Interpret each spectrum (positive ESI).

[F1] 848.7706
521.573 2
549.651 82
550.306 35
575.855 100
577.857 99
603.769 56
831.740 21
Tentative composition C53H102NO6+. A better scan would help confirm this. Much of the strong signal is not assigned to this ion. Elutes at 1664 s.

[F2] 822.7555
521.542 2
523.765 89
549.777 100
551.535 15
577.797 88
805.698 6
Tentative composition C51H100NO6+. A better scan would help confirm this. Much of the strong signal is not assigned to this ion. Elutes at 1666 s.

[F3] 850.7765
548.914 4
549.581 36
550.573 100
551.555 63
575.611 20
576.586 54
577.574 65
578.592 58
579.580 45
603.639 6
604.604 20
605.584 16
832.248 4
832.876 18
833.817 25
Tentative composition C53H102NO6+. What was isolated is the M+2 isotope of that ion. Elutes at 1668 s.

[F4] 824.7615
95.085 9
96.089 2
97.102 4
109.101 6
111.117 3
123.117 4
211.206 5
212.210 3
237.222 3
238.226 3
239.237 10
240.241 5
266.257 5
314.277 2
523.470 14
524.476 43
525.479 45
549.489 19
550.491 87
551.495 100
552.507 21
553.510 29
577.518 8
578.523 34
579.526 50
Tentative composition C51H100NO6+. What was isolated is the M+2 isotope of that ion. Elutes at 1669 s.

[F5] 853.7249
549.533 14
569.485 4
571.506 100 C36H68NaO3+
572.504 13
573.494 4
575.539 11
576.554 2
577.553 11 C36H74NaO3+
578.631 3
597.506 88 C34H70NaO6+
598.524 15
599.523 73
600.512 10
603.602 3
625.532 22
626.532 3
Tentative composition C53H98NaO6+. Elutes at 1670 s.

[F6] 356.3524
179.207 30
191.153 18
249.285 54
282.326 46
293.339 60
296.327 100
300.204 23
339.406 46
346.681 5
Tentative composition C22H46NO2+. Much of the strong signal is not assigned to this ion. Elutes at 1671 s.

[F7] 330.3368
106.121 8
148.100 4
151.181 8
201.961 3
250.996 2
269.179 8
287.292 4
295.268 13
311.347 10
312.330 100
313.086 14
Tentative composition C20H44NO2+. Elutes at 1671 s.

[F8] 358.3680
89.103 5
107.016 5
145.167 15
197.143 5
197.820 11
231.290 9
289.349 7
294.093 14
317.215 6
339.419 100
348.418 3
Tentative composition C22H48NO2+. Much of the strong signal is not assigned to this ion. Elutes at 1672 s.

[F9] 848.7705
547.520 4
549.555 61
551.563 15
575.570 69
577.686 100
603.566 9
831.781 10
Tentative composition C53H102NO6+. Much of the strong signal is not assigned to this ion. Elutes at 1673 s.

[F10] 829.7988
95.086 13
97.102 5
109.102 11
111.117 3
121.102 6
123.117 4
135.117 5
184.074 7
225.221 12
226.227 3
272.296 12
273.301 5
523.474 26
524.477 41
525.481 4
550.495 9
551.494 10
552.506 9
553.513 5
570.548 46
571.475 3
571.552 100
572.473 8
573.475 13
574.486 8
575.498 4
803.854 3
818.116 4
By mass alone: 135.117 C10H15+, 121.102 C9H13+, 109.102 C8H13+, 97.102 C7H13+, 95.086 C7H11+. Elutes at 1673 s.

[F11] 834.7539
95.086 1 C7H11+
109.101 1 C8H13+
123.117 1
137.133 1
225.222 2 C15H29O+
272.297 1
523.472 8 C33H63O4+
535.475 1
545.454 7
563.503 1 C36H67O4+
569.542 2
570.548 21 C35H72NO4+
591.524 2
592.529 21 C37H70NO4+
834.754 100 precursor
Tentative composition C52H100NO6+. A better scan would help confirm this. Estimated probability 0.77. Elutes at 1674 s.

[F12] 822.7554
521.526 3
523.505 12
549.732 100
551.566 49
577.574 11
Tentative composition C51H100NO6+. Elutes at 1675 s.

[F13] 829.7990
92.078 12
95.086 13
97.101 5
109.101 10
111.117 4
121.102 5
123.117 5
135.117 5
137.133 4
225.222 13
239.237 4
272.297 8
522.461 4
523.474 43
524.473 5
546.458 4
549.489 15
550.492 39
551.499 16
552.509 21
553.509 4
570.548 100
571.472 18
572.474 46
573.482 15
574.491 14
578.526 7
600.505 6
By mass alone: 135.117 C10H15+, 123.117 C9H15+, 109.101 C8H13+, 95.086 C7H11+. Elutes at 1675 s.

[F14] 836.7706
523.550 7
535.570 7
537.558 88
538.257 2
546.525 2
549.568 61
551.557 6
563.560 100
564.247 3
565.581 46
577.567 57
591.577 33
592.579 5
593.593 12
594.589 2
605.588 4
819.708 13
Tentative composition C52H102NO6+. A better scan would help confirm this. Elutes at 1677 s.

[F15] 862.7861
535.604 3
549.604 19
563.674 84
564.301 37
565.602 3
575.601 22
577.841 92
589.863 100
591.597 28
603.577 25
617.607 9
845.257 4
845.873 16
Tentative composition C54H104NO6+. A better scan would help confirm this. Much of the strong signal is not assigned to this ion. Elutes at 1678 s.

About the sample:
Species: Homo sapiens
Instrument: LTQ Orbitrap Velos
Run details: time: 48 h; treatment: viral protein NSP8 plasmid; strain: HEK293T; material: cells
Study: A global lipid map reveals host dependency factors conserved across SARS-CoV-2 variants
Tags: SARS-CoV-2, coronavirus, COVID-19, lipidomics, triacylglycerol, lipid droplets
